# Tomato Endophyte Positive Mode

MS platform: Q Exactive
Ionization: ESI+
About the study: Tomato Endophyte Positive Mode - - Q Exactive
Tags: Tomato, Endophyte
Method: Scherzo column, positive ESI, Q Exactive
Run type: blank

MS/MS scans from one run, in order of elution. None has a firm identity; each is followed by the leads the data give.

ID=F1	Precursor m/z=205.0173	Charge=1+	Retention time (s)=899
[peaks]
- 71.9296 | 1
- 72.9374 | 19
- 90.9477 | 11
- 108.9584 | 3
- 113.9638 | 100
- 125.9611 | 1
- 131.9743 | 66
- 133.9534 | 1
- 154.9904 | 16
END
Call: Likely inorganic or metal-containing ion. Estimated probability 0.80.

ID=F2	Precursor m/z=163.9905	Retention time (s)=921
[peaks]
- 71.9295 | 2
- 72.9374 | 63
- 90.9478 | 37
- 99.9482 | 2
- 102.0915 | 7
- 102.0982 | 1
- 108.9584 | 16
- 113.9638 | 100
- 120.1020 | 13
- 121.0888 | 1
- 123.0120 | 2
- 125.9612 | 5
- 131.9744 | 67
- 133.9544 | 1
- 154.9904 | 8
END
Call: Likely inorganic or metal-containing ion. Estimated probability 0.80.

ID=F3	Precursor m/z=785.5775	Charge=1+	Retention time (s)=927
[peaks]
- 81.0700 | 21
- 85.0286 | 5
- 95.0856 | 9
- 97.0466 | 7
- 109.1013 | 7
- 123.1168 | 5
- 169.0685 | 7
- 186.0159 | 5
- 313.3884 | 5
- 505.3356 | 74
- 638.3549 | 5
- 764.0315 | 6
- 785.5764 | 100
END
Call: Fragments with one fitting formula: 123.1168 C9H15+, 109.1013 C8H13+, 95.0856 C7H11+, 85.0286 C4H5O2+, 81.0700 C6H9+.
